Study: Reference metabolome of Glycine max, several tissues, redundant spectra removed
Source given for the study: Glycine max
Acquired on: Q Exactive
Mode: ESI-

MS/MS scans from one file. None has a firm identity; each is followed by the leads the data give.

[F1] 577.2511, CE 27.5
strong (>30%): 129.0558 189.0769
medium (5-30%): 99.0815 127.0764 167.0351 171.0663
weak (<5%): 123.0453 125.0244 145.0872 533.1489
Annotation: Ranked ion formulas (unconfirmed): C26H41O14- 0.78; C27H45O9S2- 0.08. If C26H41O14-: peaks explained: 189.0769 C8H13O5-, 171.0663 C8H11O4-, 167.0351 C8H7O4-, 145.0872 C7H13O3-, 129.0558 C6H9O3-, 127.0764 C7H11O2-, 125.0244 C6H5O3-, 99.0815 C6H11O-. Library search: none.

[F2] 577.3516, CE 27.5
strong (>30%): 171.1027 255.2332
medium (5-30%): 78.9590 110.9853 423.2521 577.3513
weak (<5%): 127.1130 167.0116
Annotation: Ranked ion formulas (unconfirmed): C29H54O9P- 0.82. If right, neutral C29H55O9P, [M-H]-. If C29H54O9P-: fragment formulas: 423.2521 C20H40O7P-, 255.2332 C16H31O2-, 171.1027 C9H15O3-, 110.9853 CH4O4P-, 78.9590 O3P-. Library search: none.

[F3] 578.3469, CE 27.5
strong (>30%): 279.2331 [C18H31O2-] 504.3103 [C25H47NO7P- (loss of C3H6O2)]
medium (5-30%): 59.0139 [C2H3O2-] 78.9590 [O3P-]
weak (<5%): 242.0798 280.2368
Annotation: Tentatively the lipid LPC 18:2 (C26H50NO7P, [M+CH3COO]-).

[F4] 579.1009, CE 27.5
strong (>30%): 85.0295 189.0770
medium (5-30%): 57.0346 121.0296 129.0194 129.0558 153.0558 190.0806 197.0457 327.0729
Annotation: Ranked ion formulas (unconfirmed): C25H23O16- 0.57. If right, neutral C25H24O16, [M-H]-. If C25H23O16-: main product ions: 327.0729 C14H15O9-, 197.0457 C9H9O5-, 189.0770 C8H13O5-, 153.0558 C8H9O3-, 129.0558 C6H9O3-, 129.0194 C5H5O4-, 121.0296 C7H5O2-, 85.0295 C4H5O2-, 57.0346 C3H5O-. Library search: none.

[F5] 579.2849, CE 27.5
strong (>30%): 80.9653 [HO3S-] 579.2857 [precursor]
medium (5-30%): 71.0139 [C3H3O2-] 78.9860 [CH3O2S-] 79.9574 94.9809 [CH3O3S-] 148.9916 [C4H5O4S-] 152.9862 [C3H5O5S-] 164.9863 [C4H5O5S-] 225.0076 [C6H9O7S-]
Annotation: Likely the lipid SQMG 18:2 (C27H48O11S, [M-H]-).

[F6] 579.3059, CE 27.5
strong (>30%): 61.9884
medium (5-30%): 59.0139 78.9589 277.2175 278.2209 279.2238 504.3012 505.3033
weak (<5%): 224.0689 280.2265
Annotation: Mass differences fit C2H2O3 to 505.3033. Fragments with one fitting formula: 59.0139 C2H3O2-. Formula: undetermined. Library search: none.

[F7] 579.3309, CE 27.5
strong (>30%): 78.9590 [O3P-] 255.2332 [C16H31O2-]
medium (5-30%): 125.0971 [C8H13O-] 152.9959 [C3H6O5P-] 187.0975 [C9H15O4-] 579.3311 [precursor]
weak (<5%): 96.9697 391.2264
Annotation: Likely the lipid PA 25:1;O2 (C28H53O10P, [M-H]-).

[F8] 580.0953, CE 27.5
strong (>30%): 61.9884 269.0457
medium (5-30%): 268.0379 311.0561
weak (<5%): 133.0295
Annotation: Ranked ion formulas (unconfirmed): C16H28N3O16P2- 0.50. If C16H28N3O16P2-: peaks explained: 311.0561 C9H17N2O6P2-, 268.0379 C11H11NO5P-. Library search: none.

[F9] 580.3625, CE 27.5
strong (>30%): 281.2487 [C18H33O2-]
medium (5-30%): 59.0140 [C2H3O2-] 78.9590 [O3P-] 506.3255 [C25H49NO7P- (loss of C3H6O2)]
weak (<5%): 282.2520
Annotation: Tentatively the lipid LPC 18:1 (C26H52NO7P, [M+CH3COO]-).

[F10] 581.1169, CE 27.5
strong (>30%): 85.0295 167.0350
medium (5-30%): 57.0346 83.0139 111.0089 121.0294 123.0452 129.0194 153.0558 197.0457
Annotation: Ranked ion formulas (unconfirmed): C25H25O16- 0.55. If right, neutral C25H26O16, [M-H]-. If C25H25O16-: fragments: 197.0457 C9H9O5-, 167.0350 C8H7O4-, 153.0558 C8H9O3-, 129.0194 C5H5O4-, 123.0452 C7H7O2-, 121.0294 C7H5O2-, 111.0089 C5H3O3-, 85.0295 C4H5O2-, 83.0139 C4H3O2-, 57.0346 C3H5O-. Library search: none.

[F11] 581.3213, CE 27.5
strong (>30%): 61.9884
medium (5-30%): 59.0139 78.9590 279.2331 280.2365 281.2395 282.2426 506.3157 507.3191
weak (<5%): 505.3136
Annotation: Mass differences fit C2H2O3 to 507.3191. Fragments with one fitting formula: 59.0139 C2H3O2-. Formula: undetermined. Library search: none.

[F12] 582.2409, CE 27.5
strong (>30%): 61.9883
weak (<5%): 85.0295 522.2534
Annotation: Formula: undetermined. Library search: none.

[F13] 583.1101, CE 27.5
strong (>30%): 85.0295 [C4H5O2-] 93.0345 [C6H5O-] 121.0295 [C7H5O2-] 129.0193 [C5H5O4-] 137.0244 [C7H5O3-] 167.0349 [C8H7O4-]
medium (5-30%): 57.0346 [C3H5O-] 111.0087 [C5H3O3-] 152.0114 [C7H4O4-•] 177.0558 [C10H9O3-]
Annotation: Tentative composition C28H23O14-.

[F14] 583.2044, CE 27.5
strong (>30%): 83.0138 [C4H3O2-] 85.0295 [C4H5O2-] 111.0088 [C5H3O3-] 121.0295 [C7H5O2-] 127.0401 [C6H7O3-] 153.0558 [C8H9O3-] 182.0222 [C8H6O5-•] 197.0458 [C9H9O5-]
medium (5-30%): 99.0451 [C5H7O2-] 129.0192 [C5H5O4-]
Annotation: Tentative composition C27H35O14-.

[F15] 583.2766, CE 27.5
strong (>30%): 335.2234 [C20H31O4-]
medium (5-30%): 59.0139 [C2H3O2-] 73.0295 [C3H5O2-] 349.2391 [C21H33O4-]
weak (<5%): 71.0139 101.0244
Annotation: Ion C29H43O12-, likely [M-H]- of C29H44O12; structure open. Likely class: Prenol lipids.
